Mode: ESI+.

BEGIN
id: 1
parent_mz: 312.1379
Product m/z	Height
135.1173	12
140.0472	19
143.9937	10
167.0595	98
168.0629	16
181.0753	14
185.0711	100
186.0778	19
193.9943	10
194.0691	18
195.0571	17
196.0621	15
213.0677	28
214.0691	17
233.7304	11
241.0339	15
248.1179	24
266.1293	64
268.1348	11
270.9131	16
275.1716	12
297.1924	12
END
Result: Tentatively CC(C)C(NC(=O)c1cc2c(cn1)[nH]c1ccccc12)C(=O)O (C17H17N3O3, [M+H]+). Observed at 455 s.
Ranked candidates for C17H17N3O3 [M+H]+: 0.53 CC(C)C(NC(=O)c1cc2c(cn1)[nH]c1ccccc12)C(=O)O | 0.05 CC(C)C(NC(=O)c1nccc2c1[nH]c1ccccc12)C(=O)O (in silico) | 0.42 not listed
Fragment ions: 167.0595 = C11H7N2+ | 181.0753 = C12H9N2+ | 185.0711 = C11H9N2O+ | 194.0691 = C12H8N3+ | 195.0571 = C12H7N2O+ | 213.0677 = C12H9N2O2+ loss of C5H9NO | 248.1179 = C16H14N3+ loss of CH2O2 + H2O | 266.1293 = C16H16N3O+ loss of CH2O2

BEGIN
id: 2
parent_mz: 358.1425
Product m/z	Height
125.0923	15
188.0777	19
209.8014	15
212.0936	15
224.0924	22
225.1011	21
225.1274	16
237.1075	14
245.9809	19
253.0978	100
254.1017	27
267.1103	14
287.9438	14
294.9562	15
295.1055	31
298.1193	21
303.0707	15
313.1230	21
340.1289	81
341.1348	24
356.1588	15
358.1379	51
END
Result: Neutral losses: H2O to 340.1289, C2H4O2 to 298.1193. Formula candidates: C18H20N3O5+ 0.62. Top candidate: [M+H]+ of C18H19N3O5. If C18H20N3O5+: peaks explained: 340.1289 C18H18N3O4+, 298.1193 C16H16N3O3+, 295.1055 C17H15N2O3+, 267.1103 C16H15N2O2+, 253.0978 C15H13N2O2+, 225.1274 C16H17O+, 225.1011 C14H13N2O+, 224.0924 C11H14NO4+. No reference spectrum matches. Observed at 361 s.

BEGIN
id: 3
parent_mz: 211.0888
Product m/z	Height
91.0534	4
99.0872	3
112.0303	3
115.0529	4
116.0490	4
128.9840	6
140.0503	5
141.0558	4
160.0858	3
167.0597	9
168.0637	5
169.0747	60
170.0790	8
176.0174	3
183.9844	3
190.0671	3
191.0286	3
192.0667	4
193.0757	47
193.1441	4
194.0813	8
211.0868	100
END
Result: Likely 1-acetyl beta carboline, CC(=O)c1nccc2c1[nH]c1ccccc12 (C13H10N2O, [M+H]+). Observed at 373 s.
Ranked candidates for C13H10N2O [M+H]+: 0.89 1-acetyl beta carboline, CC(=O)c1nccc2c1[nH]c1ccccc12 | 0.11 not listed
Fragment ions: 91.0534 = C7H7+ | 115.0529 = C9H7+ loss of C4H4N2O | 116.0490 = C8H6N+ loss of C5H5NO | 140.0503 = C10H6N+ loss of C3H5NO | 167.0597 = C11H7N2+ loss of C2H4O | 169.0747 = C11H9N2+ loss of C2H2O | 193.0757 = C13H9N2+ loss of H2O | 211.0868 = C13H11N2O+ (precursor)

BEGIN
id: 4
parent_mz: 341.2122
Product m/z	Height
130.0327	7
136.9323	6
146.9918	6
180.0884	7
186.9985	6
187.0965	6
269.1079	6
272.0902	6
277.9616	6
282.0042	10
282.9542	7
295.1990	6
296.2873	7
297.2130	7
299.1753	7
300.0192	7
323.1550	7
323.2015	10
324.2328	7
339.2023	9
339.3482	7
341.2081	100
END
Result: Best ion formula, uncertain: C22H29O3+. Observed at 549 s.

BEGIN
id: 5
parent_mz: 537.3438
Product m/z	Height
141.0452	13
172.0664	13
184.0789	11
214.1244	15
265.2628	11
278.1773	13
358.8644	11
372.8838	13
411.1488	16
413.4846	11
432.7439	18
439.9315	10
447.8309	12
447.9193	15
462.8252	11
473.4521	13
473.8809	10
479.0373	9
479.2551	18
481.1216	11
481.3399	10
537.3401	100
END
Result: Best ion formula, uncertain: C28H50NaO8+. A better scan would help confirm this. Much of the strong signal is not assigned to this ion. Observed at 566 s.

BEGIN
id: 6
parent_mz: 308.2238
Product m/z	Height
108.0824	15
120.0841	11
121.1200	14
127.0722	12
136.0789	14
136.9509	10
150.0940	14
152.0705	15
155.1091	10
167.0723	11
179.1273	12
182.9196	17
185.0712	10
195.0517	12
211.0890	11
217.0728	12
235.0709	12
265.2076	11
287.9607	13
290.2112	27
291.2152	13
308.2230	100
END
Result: Best ion formula, uncertain: C18H30NO3+. Much of the strong signal is not assigned to this ion. Observed at 328 s.

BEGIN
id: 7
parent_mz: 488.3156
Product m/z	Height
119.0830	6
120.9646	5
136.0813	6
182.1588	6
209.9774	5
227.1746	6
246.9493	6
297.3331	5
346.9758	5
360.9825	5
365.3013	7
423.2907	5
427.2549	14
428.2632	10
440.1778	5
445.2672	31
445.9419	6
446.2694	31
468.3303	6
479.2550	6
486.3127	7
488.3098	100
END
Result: The ion is C23H48NNaO6P+. A better scan would help confirm this. Observed at 568 s.

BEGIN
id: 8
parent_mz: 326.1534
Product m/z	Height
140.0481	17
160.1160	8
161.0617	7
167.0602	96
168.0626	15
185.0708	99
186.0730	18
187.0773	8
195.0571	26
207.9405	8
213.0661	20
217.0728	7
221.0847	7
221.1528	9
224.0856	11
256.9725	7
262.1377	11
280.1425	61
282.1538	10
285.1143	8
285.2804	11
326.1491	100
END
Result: Ion C18H20N3O3+, likely [M+H]+ of C18H19N3O3; structure open. Observed at 491 s.
Fragment ions: 140.0481 = C10H6N+ | 167.0602 = C11H7N2+ | 185.0708 = C11H9N2O+ | 195.0571 = C12H7N2O+ | 213.0661 = C12H9N2O2+ | 280.1425 = C17H18N3O+ loss of CH2O2 | 326.1491 = C18H20N3O3+ (precursor)

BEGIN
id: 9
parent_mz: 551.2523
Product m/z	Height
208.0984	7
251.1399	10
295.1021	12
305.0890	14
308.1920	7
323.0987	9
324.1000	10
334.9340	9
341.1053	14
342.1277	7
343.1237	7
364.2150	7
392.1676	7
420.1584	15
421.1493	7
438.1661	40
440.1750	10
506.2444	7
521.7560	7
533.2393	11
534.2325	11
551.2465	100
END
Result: Neutral losses: H2O to 533.2393. Formula candidates: C29H35N4O7+ 0.09. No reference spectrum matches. Observed at 340 s.

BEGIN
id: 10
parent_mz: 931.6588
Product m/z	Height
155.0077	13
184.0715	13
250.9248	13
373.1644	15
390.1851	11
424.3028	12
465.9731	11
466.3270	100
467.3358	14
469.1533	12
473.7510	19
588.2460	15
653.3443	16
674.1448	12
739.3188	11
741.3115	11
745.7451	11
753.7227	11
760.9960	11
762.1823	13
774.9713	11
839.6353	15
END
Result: Ion C53H92N2O9P+, likely [M+NH4]+ of C53H88NO9P; structure open. Observed at 572 s.

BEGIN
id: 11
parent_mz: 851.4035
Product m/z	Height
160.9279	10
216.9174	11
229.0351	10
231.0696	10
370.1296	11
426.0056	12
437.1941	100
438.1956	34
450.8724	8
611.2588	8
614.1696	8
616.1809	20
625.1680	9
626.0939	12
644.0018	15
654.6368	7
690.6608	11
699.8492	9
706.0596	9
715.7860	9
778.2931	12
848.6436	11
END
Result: Best ion formula, uncertain: C48H60NaO12+. A better scan would help confirm this. Observed at 482 s.
Fragment ions: 229.0351 = C9H9O7+ | 231.0696 = C6H15O9+ | 625.1680 = C33H30NaO11+

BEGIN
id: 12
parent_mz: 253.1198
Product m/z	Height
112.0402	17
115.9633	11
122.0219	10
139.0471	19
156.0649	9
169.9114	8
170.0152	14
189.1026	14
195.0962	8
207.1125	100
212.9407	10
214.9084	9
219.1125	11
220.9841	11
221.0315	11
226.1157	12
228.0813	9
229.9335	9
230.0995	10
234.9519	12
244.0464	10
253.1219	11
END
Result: Ion C12H17N2O4+, likely [M+H]+ of C12H16N2O4; structure open. Observed at 374 s.
Fragment ions: 112.0402 = C5H6NO2+ | 122.0219 = C6H4NO2+ | 156.0649 = C7H10NO3+ loss of C5H7NO | 189.1026 = C11H13N2O+ loss of CH2O2 + H2O | 207.1125 = C11H15N2O2+ loss of CH2O2

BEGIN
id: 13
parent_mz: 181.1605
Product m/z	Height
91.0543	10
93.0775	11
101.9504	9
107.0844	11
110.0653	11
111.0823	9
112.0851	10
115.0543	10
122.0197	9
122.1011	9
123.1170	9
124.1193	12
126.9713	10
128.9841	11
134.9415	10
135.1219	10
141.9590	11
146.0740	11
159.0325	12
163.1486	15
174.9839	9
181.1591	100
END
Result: The ion is C12H21O+. A better scan would help confirm this. Observed at 481 s.

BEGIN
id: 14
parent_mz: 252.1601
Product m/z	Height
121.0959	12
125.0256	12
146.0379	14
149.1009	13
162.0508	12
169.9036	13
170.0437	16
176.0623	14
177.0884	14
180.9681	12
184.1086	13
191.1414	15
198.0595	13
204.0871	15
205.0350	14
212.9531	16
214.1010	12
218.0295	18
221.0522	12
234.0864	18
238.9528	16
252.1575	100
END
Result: Best ion formula, uncertain: C12H23NNaO3+. This ion alone may not settle the call. Much of the strong signal is not assigned to this ion. Observed at 328 s.

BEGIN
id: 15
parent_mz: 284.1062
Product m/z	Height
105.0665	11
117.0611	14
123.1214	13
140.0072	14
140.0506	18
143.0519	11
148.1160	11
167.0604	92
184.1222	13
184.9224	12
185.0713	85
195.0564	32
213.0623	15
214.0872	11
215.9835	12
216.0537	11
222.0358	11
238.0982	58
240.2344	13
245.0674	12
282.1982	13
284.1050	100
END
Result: Best ion formula, uncertain: C15H14N3O3+. Observed at 382 s.
Ranked candidates for C15H13N3O3 [M+H]+: 0.38 2-(9H-pyrido[3,4-b]indole-3-carbonylamino)propanoic acid, CC(NC(=O)c1cc2c(cn1)[nH]c1ccccc12)C(=O)O | 0.62 not listed
Fragment ions: 140.0072 = C4H2N3O3+ | 140.0506 = C10H6N+ | 167.0604 = C11H7N2+ | 185.0713 = C11H9N2O+ loss of C4H5NO2 | 195.0564 = C12H7N2O+ loss of C3H7NO2 | 214.0872 = C13H12NO2+ loss of C2H2N2O | 238.0982 = C14H12N3O+ loss of CH2O2 | 284.1050 = C15H14N3O3+ (precursor)

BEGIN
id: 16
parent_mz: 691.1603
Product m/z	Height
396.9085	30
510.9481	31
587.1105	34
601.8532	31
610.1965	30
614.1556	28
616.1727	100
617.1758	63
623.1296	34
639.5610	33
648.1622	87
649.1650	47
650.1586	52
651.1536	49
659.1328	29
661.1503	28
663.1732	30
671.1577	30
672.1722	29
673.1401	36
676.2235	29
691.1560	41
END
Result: Neutral losses: H2O to 673.1401, CH2O to 661.1503, CH4O to 659.1328. No confident formula. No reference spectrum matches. Observed at 461 s.

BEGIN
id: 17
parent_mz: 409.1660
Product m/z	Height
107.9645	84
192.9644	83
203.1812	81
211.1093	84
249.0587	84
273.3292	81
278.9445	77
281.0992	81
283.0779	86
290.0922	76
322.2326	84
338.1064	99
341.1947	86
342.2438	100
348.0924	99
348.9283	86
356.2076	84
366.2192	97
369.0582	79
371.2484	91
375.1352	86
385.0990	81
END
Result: Best ion formula, uncertain: C22H26NaO6+. This ion alone may not settle the call. Much of the strong signal is not assigned to this ion. Observed at 434 s.

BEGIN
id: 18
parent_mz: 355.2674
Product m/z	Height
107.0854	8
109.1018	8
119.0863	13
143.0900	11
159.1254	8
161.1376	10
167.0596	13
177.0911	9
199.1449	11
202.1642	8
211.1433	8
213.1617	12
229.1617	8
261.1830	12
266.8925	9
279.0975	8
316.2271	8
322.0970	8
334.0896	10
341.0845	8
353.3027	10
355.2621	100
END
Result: Best ion formula, uncertain: C24H35O2+. A better scan would help confirm this. Observed at 425 s.

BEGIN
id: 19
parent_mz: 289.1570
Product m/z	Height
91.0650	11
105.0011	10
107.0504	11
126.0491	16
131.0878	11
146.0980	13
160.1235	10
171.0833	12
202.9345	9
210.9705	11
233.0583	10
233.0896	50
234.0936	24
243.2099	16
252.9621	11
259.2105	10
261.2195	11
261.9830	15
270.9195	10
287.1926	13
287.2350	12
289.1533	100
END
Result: Best ion formula, uncertain: C12H27NaO4P+. A better scan would help confirm this. Much of the strong signal is not assigned to this ion. Observed at 532 s.

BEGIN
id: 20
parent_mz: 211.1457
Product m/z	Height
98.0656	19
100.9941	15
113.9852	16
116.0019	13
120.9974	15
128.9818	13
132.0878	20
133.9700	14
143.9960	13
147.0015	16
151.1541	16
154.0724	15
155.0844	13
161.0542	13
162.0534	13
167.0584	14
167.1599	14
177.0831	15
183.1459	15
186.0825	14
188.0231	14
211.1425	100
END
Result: Best ion formula, uncertain: C11H19N2O2+. A better scan would help confirm this. Much of the strong signal is not assigned to this ion. Observed at 343 s.

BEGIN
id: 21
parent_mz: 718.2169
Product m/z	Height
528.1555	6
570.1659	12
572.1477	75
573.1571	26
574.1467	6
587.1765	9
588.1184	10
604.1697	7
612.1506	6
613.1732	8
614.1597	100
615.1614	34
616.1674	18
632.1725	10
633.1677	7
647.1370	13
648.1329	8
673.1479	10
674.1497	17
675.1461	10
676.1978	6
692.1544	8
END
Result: Formula candidates: C37H36NO14+ 0.13. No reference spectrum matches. Observed at 462 s.

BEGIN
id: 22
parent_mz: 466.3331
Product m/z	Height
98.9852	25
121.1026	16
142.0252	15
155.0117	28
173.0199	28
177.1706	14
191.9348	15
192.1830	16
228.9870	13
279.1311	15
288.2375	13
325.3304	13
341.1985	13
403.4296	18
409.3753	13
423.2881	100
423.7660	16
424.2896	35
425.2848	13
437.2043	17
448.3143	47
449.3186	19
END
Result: Ion C23H49NO6P+, likely [M+H]+ of C23H48NO6P; structure open. Class: Glycerophospholipids. A better scan would help confirm this. Observed at 568 s.
Fragment ions: 98.9852 = H4O4P+ | 121.1026 = C9H13+ | 142.0252 = C2H9NO4P+ | 173.0199 = C3H10O6P+ | 423.2881 = C21H44O6P+ loss of C2H5N | 448.3143 = C23H47NO5P+ loss of H2O

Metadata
Source: Streptococcus vestibularis
Mass spectrometer: maXis
Preparation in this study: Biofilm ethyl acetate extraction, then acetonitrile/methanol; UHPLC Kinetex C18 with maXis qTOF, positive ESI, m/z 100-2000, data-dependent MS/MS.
Run details: material: biofilm extract
Project: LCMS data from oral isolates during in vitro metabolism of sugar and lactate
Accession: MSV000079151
